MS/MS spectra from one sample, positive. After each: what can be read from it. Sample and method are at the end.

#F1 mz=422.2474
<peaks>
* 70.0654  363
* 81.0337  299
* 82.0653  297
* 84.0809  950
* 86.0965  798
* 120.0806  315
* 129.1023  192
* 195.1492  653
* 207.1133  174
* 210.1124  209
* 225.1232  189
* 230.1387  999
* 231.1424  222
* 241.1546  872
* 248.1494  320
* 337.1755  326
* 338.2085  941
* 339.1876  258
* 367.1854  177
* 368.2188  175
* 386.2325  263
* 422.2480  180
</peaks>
Likely formula C18H35N3O8 ([M+H]+, ion C18H36N3O8+). Class: Carboxylic acids and derivatives. Confidence 0.90. Eluted at 85 s.
Fragment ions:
  422.2480 = C18H36N3O8+ precursor
  368.2188 = C18H30N3O5+ loss of 3 H2O
  338.2085 = C17H28N3O4+ loss of CH8O4
  337.1755 = C17H25N2O5+ loss of CH11NO3
  248.1494 = C11H22NO5+ loss of C7H14N2O3
  241.1546 = C12H21N2O3+ loss of C6H15NO5
  230.1387 = C11H20NO4+ loss of C7H16N2O4
  225.1232 = C11H17N2O3+ loss of C7H19NO5
  210.1124 = C11H16NO3+
  207.1133 = C11H15N2O2+
  195.1492 = C11H19N2O+
  129.1023 = C6H13N2O+
  120.0806 = C8H10N+
  86.0965 = C5H12N+
  84.0809 = C5H10N+
  82.0653 = C5H8N+
  81.0337 = C5H5O+
  70.0654 = C4H8N+

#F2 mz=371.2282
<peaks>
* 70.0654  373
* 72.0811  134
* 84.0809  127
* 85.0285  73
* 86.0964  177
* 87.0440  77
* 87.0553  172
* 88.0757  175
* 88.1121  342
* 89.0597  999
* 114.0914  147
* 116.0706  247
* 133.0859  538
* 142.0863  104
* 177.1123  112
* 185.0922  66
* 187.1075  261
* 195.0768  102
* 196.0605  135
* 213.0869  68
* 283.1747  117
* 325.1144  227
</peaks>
Candidate ion formulas, none certain: C17H31N4O5+ (score 0.28, explains 91%). Low-mass fragments fit 142.0863 C7H12NO2+, 116.0706 C5H10NO2+, 114.0914 C6H12NO+, 89.0597 C4H9O2+, 88.1121 C5H14N+, 88.0757 C4H10NO+, 87.0553 C3H7N2O+, 87.0440 C4H7O2+, 86.0964 C5H12N+, 85.0285 C4H5O2+, 84.0809 C5H10N+, 72.0811 C4H10N+, 70.0654 C4H8N+. Eluted at 76 s.

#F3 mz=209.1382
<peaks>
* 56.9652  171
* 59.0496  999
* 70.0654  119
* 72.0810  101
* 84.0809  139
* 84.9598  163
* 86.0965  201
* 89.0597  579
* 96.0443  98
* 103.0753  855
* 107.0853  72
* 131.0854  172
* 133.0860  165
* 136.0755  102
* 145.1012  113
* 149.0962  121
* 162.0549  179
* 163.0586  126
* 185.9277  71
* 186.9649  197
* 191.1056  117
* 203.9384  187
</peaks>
Low-mass fragments fit 103.0753 C5H11O2+, 89.0597 C4H9O2+, 86.0965 C5H12N+, 84.0809 C5H10N+, 72.0810 C4H10N+, 70.0654 C4H8N+, 59.0496 C3H7O+. Eluted at 71 s.

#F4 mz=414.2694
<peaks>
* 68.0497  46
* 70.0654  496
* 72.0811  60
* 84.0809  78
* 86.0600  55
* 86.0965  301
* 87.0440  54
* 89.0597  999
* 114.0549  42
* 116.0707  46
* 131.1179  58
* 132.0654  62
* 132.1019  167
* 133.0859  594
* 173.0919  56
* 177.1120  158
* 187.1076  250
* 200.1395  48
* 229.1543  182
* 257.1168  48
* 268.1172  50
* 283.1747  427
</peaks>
Candidate ion formulas, none certain: C18H40NO9+ (score 0.41, explains 74%). Low-mass fragments fit 173.0919 C7H13N2O3+, 132.1019 C6H14NO2+, 132.0654 C5H10NO3+, 131.1179 C6H15N2O+, 89.0597 C4H9O2+, 87.0440 C4H7O2+, 86.0965 C5H12N+, 86.0600 C4H8NO+, 84.0809 C5H10N+, 72.0811 C4H10N+, 70.0654 C4H8N+. Eluted at 74 s.

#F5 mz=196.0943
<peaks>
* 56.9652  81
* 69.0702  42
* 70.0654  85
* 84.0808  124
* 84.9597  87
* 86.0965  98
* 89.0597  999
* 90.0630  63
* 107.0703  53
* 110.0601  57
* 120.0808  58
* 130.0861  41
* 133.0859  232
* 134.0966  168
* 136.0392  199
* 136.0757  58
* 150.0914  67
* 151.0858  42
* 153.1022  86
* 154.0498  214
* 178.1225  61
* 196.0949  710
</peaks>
Likely formula C8H15NO3 ([M+Na]+, ion C8H15NNaO3+). Class: Carboxylic acids and derivatives. Another ion of the same compound would help confirm this. Confidence 0.88. Eluted at 71 s.
Fragment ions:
  196.0949 = C8H15NNaO3+ precursor
  136.0757 = C8H10NO+ loss of H5NaO2
  130.0861 = C6H12NO2+ loss of C2H3NaO
  120.0808 = C8H10N+ loss of H5NaO3
  110.0601 = C6H8NO+ loss of C2H7NaO2
  107.0703 = C4H11O3+ loss of C4H4NNa
  89.0597 = C4H9O2+ loss of C4H6NNaO
  86.0965 = C5H12N+ loss of C3H3NaO3
  84.0808 = C5H10N+ loss of C3H5NaO3
  70.0654 = C4H8N+ loss of C4H7NaO3
  69.0702 = C5H9+ loss of C3H6NNaO3

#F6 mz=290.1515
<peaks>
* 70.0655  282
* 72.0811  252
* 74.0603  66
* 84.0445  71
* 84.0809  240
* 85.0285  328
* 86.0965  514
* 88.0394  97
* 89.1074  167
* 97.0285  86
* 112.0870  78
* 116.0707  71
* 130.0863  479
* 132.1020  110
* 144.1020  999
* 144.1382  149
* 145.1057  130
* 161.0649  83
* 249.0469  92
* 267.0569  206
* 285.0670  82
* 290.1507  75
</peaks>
Low-mass fragments fit 144.1020 C7H14NO2+, 132.1020 C6H14NO2+, 130.0863 C6H12NO2+, 116.0707 C5H10NO2+, 97.0285 C5H5O2+, 89.1074 C4H13N2+, 88.0394 C3H6NO2+, 86.0965 C5H12N+, 85.0285 C4H5O2+, 84.0809 C5H10N+, 84.0445 C4H6NO+, 74.0603 C3H8NO+, 72.0811 C4H10N+, 70.0655 C4H8N+. Eluted at 73 s.

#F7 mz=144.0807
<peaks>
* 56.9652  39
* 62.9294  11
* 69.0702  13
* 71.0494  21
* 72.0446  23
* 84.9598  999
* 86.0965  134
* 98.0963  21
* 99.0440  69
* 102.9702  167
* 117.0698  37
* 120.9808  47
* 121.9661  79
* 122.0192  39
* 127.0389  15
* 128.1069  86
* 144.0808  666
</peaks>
Ion formula probably C10H10N+. Some main peaks are unassigned, so the spectrum may be mixed. Eluted at 78 s.

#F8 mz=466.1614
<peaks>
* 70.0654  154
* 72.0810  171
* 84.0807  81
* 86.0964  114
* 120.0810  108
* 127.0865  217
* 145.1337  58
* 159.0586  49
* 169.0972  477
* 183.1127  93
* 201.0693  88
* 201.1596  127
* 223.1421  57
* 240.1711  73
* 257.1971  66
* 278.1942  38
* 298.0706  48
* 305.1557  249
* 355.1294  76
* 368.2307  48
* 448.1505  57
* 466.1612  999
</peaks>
Candidate ion formulas, none certain: C19H29N3NaO7S+ (score 0.11, explains 97%). Precursor loses H2O to 448.1505. Low-mass fragments fit 145.1337 C7H17N2O+, 120.0810 C8H10N+, 86.0964 C5H12N+, 84.0807 C5H10N+, 72.0810 C4H10N+, 70.0654 C4H8N+. Eluted at 78 s.

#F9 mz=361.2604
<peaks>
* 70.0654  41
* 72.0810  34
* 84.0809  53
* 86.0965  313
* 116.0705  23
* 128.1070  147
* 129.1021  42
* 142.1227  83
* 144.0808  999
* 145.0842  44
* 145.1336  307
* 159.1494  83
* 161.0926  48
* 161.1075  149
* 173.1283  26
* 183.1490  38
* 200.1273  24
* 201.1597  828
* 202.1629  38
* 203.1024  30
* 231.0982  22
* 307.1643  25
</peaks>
Low-mass fragments fit 161.1075 C10H13N2+, 159.1494 C8H19N2O+, 145.1336 C7H17N2O+, 144.0808 C10H10N+, 142.1227 C8H16NO+, 128.1070 C7H14NO+, 86.0965 C5H12N+, 84.0809 C5H10N+. Eluted at 78 s.

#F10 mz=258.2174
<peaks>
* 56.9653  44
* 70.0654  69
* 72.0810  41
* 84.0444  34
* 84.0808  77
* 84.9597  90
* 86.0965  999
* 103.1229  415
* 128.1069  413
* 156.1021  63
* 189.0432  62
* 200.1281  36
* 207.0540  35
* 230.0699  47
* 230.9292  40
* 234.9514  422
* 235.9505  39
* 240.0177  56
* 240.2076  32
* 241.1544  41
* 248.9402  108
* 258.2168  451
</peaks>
Likely formula C13H27N3O2 ([M+H]+, ion C13H28N3O2+). Confidence 0.89. Eluted at 71 s.
Fragment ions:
  258.2168 = C13H28N3O2+ precursor
  156.1021 = C8H14NO2+ loss of C5H14N2
  128.1069 = C7H14NO+ loss of C6H14N2O
  103.1229 = C5H15N2+ loss of C8H13NO2
  86.0965 = C5H12N+ loss of C8H16N2O2
  84.0808 = C5H10N+ loss of C8H18N2O2
  72.0810 = C4H10N+ loss of C9H18N2O2
  70.0654 = C4H8N+ loss of C9H20N2O2
Possible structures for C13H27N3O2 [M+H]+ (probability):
  CCC(C)C(N)C(=O)NCCCCCNC(C)=O (in silico) (19%)
  CC(=O)NCCCCCNC(=O)C(N)CC(C)C (in silico) (3%)
  other (78%)

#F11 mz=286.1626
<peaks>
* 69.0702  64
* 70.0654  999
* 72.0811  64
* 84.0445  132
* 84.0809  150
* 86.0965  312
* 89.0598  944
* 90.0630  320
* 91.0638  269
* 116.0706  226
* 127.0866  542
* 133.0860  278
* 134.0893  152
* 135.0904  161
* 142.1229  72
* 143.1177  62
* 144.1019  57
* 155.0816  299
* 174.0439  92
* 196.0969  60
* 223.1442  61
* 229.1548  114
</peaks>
Low-mass fragments fit 144.1019 C7H14NO2+, 142.1229 C8H16NO+, 127.0866 C6H11N2O+, 116.0706 C5H10NO2+, 89.0598 C4H9O2+, 86.0965 C5H12N+, 84.0809 C5H10N+, 84.0445 C4H6NO+, 72.0811 C4H10N+, 70.0654 C4H8N+, 69.0702 C5H9+. Eluted at 85 s.

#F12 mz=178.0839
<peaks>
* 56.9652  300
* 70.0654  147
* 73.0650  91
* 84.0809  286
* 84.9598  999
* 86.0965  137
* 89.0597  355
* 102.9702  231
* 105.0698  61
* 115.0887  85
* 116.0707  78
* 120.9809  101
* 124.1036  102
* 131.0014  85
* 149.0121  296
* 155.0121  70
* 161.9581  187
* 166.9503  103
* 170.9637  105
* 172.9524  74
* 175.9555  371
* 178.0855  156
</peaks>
Ion formula C8H13NNaO2+; adduct and structure open. Another ion of the same compound would help confirm this. Some main peaks are unassigned, so the spectrum may be mixed. Eluted at 81 s.

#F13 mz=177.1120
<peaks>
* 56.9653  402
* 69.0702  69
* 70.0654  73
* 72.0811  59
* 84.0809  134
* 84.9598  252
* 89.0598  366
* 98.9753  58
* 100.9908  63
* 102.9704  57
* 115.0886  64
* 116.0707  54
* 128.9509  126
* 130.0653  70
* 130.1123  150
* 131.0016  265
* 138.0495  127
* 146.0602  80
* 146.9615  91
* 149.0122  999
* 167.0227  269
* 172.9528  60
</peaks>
Low-mass fragments fit 130.0653 C9H8N+, 116.0707 C5H10NO2+, 89.0598 C4H9O2+, 84.0809 C5H10N+, 72.0811 C4H10N+, 70.0654 C4H8N+, 69.0702 C5H9+. Eluted at 79 s.

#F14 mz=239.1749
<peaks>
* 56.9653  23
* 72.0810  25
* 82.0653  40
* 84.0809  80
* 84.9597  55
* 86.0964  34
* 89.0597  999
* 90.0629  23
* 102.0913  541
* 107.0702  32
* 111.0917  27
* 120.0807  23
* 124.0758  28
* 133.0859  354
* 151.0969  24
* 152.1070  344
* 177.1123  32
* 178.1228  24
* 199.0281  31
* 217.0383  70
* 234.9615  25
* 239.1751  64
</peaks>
Ion formula probably C13H23N2O2+. Confidence 0.53. Eluted at 91 s.
Fragment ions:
  239.1751 = C13H23N2O2+ precursor
  152.1070 = C9H14NO+ loss of C4H9NO
  102.0913 = C5H12NO+ loss of C8H11NO
  84.0809 = C5H10N+ loss of C8H13NO2

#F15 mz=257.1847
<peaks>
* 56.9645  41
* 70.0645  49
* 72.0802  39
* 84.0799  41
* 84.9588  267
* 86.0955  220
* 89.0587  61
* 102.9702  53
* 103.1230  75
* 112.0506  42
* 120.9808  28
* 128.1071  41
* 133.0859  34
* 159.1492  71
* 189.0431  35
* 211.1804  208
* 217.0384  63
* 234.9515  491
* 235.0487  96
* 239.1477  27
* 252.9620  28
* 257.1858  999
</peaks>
Precursor loses CH2O2 to 211.1804. Low-mass fragments fit 159.1492 C8H19N2O+, 128.1071 C7H14NO+, 103.1230 C5H15N2+, 84.0799 C5H10N+, 72.0802 C4H10N+, 70.0645 C4H8N+. Eluted at 88 s.

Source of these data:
Organism: Homo sapiens
MS platform: Q Exactive
Study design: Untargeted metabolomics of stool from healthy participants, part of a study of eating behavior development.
Extract: ethanol-water (9:1)
Method: C18 RP-UHPLC, Q Exactive, positive mode
Material: stool
Clinical group: healthy
Study: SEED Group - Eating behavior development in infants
